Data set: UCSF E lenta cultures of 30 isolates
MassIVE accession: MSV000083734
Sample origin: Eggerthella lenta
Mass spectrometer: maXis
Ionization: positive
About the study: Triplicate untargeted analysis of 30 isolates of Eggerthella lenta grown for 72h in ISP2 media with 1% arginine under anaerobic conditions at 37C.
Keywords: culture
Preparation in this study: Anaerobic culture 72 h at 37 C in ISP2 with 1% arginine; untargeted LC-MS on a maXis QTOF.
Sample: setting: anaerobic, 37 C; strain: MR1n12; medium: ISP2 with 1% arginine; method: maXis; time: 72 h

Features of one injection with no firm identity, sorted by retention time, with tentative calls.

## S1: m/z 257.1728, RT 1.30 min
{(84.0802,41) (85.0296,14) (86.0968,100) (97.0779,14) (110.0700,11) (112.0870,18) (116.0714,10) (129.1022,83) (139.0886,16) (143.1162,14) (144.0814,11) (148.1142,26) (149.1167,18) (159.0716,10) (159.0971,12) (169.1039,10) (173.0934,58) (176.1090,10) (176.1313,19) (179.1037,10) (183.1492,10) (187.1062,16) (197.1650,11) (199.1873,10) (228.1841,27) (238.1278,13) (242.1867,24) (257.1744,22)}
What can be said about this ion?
Low-mass fragments fit 149.1167 C7H17O3+, 86.0968 C5H12N+, 84.0802 C5H10N+.

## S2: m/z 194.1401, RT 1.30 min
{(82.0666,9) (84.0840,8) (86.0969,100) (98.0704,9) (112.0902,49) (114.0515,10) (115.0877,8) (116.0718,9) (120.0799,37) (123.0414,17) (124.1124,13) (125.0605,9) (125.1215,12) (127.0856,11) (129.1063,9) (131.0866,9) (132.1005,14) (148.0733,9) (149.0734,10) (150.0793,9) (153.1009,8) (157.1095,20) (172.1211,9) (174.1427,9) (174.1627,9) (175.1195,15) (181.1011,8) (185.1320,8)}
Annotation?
Best ion formula, uncertain: C9H16N5+. This scan alone may not settle the call.

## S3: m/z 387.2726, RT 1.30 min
{(86.0962,4) [C5H12N+] (110.0721,7) [C5H8N3+] (112.0888,8) (115.0882,6) (118.0871,3) [C5H12NO2+] (120.0802,3) [C8H10N+] (129.1017,3) [C6H13N2O+] (140.0809,4) (141.1017,4) [C7H13N2O+] (146.0617,15) (157.1096,7) [C6H13N4O+] (181.0974,6) [C9H13N2O2+] (188.0727,28) (189.0744,5) (194.0784,4) (205.0980,13) [C11H13N2O2+] (211.1573,7) (217.1198,5) [C9H17N2O4+] (223.0667,4) (225.0439,4) (225.1726,5) (256.1742,4) (257.1632,6) (301.1191,5) (302.1205,4) (370.2449,10) [C17H32N5O4+ (NH3 lost)] (385.2150,12) (387.2738,100) [C17H35N6O4+ precursor]}
What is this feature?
Ion C17H35N6O4+, likely [M+H]+ of C17H34N6O4; structure open. Likely class: Polypeptides. Confidence 0.88.

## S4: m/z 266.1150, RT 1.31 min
{(80.0498,3) [C5H6N+] (84.0807,10) [C5H10N+] (86.0971,6) [C5H12N+] (106.0285,3) [C6H4NO+] (112.0874,2) (118.0660,2) (120.0814,2) (124.0413,3) (129.1040,7) (130.0648,2) (136.0620,3) (164.0711,3) [C9H10NO2+] (176.0842,4) (177.0888,3) (187.1076,2) (188.0714,10) [C11H10NO2+ (CH6N2O2 lost)] (189.0739,2) (190.0984,4) [C10H12N3O+ (C2H4O3 lost)] (192.1144,2) (202.0986,38) [C11H12N3O+ (CH2O2 + H2O lost)] (203.1010,8) (205.0984,4) [C11H13N2O2+ (CH3NO2 lost)] (220.1100,10) (221.1182,2) (236.1066,12) (248.1046,64) [C12H14N3O3+ (H2O lost)] (249.1062,10) (266.1148,100) [C12H16N3O4+ precursor]}
Best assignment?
Ion C12H16N3O4+, likely [M+H]+ of C12H15N3O4; structure open. Confidence 0.87.

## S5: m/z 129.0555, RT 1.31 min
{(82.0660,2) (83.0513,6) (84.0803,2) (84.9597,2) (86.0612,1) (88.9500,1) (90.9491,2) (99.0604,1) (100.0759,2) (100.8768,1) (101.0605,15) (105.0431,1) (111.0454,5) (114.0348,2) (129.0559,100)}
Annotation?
Neutral losses: H2O to 111.0454, CO to 101.0605. Low-mass fragments fit 101.0605 C5H9O2+.

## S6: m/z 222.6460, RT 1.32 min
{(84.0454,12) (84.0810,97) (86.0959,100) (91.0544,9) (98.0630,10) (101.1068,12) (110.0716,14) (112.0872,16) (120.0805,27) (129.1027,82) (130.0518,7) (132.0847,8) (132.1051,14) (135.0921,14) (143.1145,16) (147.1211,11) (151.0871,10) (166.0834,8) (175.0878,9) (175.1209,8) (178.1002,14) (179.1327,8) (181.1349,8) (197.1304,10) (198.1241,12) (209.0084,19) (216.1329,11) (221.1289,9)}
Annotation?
No confident match or formula.

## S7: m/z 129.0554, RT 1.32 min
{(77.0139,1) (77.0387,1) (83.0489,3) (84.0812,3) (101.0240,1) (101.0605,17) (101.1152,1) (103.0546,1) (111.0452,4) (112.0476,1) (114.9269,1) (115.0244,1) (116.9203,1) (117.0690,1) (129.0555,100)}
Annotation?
Neutral losses: H2O to 111.0452, CO to 101.0605, CH2O2 to 83.0489. Low-mass fragments fit 111.0452 C6H7O2+, 101.0605 C5H9O2+, 77.0387 C6H5+.

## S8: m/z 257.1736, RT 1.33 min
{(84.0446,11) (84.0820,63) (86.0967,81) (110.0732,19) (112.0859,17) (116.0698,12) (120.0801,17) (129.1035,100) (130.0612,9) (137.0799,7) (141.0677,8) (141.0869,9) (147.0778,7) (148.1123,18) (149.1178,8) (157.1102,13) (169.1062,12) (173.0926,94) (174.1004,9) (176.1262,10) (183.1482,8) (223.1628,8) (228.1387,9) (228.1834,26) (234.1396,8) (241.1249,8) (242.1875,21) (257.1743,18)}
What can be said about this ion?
Low-mass fragments fit 148.1123 C10H14N+, 86.0967 C5H12N+.

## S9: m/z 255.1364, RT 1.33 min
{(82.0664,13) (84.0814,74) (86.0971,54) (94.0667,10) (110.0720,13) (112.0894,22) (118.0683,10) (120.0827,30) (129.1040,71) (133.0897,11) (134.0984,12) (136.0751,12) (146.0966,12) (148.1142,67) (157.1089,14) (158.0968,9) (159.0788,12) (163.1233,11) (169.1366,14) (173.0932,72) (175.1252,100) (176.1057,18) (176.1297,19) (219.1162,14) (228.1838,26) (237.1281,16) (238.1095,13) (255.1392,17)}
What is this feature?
Neutral losses: NH3 to 238.1095, 2 H2O to 219.1162, C3H2O3 to 169.1366. Low-mass fragments fit 163.1233 C10H15N2+, 146.0966 C10H12N+, 86.0971 C5H12N+, 84.0814 C5H10N+.

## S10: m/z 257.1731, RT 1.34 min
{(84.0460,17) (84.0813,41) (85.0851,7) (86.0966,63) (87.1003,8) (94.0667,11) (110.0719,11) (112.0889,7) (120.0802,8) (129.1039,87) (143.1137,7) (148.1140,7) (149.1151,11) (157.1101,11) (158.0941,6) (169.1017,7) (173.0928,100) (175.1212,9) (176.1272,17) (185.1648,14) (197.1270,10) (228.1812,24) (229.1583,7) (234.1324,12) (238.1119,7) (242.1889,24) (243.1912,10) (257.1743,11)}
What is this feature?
Low-mass fragments fit 120.0802 C8H10N+, 86.0966 C5H12N+, 84.0813 C5H10N+.

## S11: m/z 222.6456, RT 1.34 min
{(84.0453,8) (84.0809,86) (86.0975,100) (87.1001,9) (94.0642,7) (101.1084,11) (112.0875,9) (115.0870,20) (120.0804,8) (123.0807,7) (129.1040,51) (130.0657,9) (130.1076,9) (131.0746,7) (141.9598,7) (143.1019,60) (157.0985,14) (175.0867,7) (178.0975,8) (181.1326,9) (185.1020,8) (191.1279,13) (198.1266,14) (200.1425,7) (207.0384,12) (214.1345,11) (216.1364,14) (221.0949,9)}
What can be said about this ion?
No confident match or formula.

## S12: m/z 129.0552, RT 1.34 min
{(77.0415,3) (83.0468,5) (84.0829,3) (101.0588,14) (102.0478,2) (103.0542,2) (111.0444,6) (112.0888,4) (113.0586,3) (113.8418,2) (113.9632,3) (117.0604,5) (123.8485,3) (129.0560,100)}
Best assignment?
Ion formula C6H9O3+; adduct and structure open. This scan alone may not settle the call.

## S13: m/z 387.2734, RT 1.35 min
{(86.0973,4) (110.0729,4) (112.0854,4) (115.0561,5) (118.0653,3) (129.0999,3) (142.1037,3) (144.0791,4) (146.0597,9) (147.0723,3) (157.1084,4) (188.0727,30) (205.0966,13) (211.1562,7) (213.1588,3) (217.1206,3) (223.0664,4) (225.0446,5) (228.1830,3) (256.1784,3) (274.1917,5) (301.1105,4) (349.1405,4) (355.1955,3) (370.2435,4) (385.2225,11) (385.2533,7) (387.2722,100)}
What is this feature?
Ion formula C17H35N6O4+; adduct and structure open. This scan alone may not settle the call.

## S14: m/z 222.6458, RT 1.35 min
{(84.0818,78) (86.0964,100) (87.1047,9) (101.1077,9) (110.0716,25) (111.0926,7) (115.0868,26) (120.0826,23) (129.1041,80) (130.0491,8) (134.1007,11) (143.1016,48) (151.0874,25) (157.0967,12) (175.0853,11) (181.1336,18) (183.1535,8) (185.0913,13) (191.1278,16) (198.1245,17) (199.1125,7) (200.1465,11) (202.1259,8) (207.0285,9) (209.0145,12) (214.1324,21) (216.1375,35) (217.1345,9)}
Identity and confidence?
Not annotated.

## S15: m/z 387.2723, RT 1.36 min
{(84.0451,3) [C4H6NO+] (84.0809,4) [C5H10N+] (86.0973,3) [C5H12N+] (110.0717,4) [C5H8N3+] (112.0861,7) [C5H10N3+] (115.0553,3) [C9H7+] (115.0861,3) [C5H11N2O+] (118.0653,5) [C8H8N+] (120.0819,2) [C8H10N+] (129.1034,4) [C6H13N2O+] (132.0825,3) (144.0801,3) [C10H10N+] (146.0598,10) [C9H8NO+] (157.1073,5) (159.0940,4) (168.1566,2) (169.1329,4) (170.0627,3) (188.0717,28) [C11H10NO2+] (205.0979,9) [C11H13N2O2+] (206.1002,2) (211.1566,10) [C10H19N4O+] (225.0462,3) (274.1959,6) (370.2526,3) (385.2230,4) (385.2550,6) (387.2734,100) [C17H35N6O4+ precursor]}
Which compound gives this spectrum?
Ion C17H35N6O4+, likely [M+H]+ of C17H34N6O4; structure open. Likely class: Polypeptides. Confidence 0.88.

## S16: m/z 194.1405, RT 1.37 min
{(84.0809,10) [C5H10N+] (86.0967,100) [C5H12N+] (87.1004,11) (98.0596,6) [C5H8NO+ (C3H12O3 lost)] (107.0477,6) (108.0821,8) (110.0725,3) (112.0887,13) (115.0865,5) (116.0728,5) (120.0835,4) (132.1032,21) (134.0938,4) (135.0435,6) (135.1106,4) (140.0838,6) (143.0898,4) (147.1131,5) (150.0905,3) (151.1288,4) (157.1105,22) (169.0947,4) (169.1337,6) (176.1253,5) (179.1469,5) (187.0963,4)}
What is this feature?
Best ion formula, uncertain: C8H20NO4+. This scan alone may not settle the call. Confidence 0.80.

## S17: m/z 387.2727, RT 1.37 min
{(84.0813,5) [C5H10N+] (86.0952,5) (112.0888,7) (118.0669,3) (129.1037,3) (132.0797,6) (141.1040,3) (142.0660,6) [C10H8N+] (144.0816,5) [C10H10N+] (146.0588,7) [C7H6N4+•] (152.1075,3) [C9H14NO+] (157.1084,8) [C6H13N4O+] (159.0957,3) (169.1360,5) (181.0972,2) [C9H13N2O2+] (187.1074,5) [C8H15N2O3+] (188.0717,21) [C11H10NO2+] (205.0947,15) [C6H13N4O4+] (211.1568,15) (225.0459,4) (228.1860,4) (256.1864,4) (274.1902,5) (369.2191,3) (370.2463,3) [C17H32N5O4+ (NH3 lost)] (385.2192,9) (385.2549,10) (387.2734,100) [C17H35N6O4+ precursor]}
Which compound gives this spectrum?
Ion C17H35N6O4+, likely [M+H]+ of C17H34N6O4; structure open. Likely class: Polypeptides. Confidence 0.87.

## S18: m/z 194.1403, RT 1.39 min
{(84.0808,8) [C5H10N+] (86.0971,100) [C5H12N+] (95.0504,4) (98.0624,14) (104.0365,4) (107.0836,4) (112.0879,29) (113.0722,4) (114.8951,4) (115.0939,6) (118.0882,4) (122.0615,4) (123.0462,4) (124.1139,7) (125.0711,4) (125.1062,5) (130.0704,4) (131.0582,5) (132.1044,47) (133.1024,6) (137.0563,4) (147.0759,4) (157.1092,15) (158.1148,6) (169.1360,12) (175.1222,5) (177.1013,10) (184.1187,4)}
What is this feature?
Best ion formula, uncertain: C8H20NO4+. This scan alone may not settle the call. Confidence 0.81.

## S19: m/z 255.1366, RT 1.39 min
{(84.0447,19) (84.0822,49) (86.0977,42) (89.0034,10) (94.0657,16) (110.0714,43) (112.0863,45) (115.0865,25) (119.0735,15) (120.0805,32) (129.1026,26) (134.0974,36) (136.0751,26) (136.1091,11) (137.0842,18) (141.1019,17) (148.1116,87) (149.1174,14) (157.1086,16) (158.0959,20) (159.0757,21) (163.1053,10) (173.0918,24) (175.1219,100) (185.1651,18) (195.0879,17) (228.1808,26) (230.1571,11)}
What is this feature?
Low-mass fragments fit 148.1116 C10H14N+, 134.0974 C9H12N+, 120.0805 C8H10N+, 94.0657 C6H8N+.
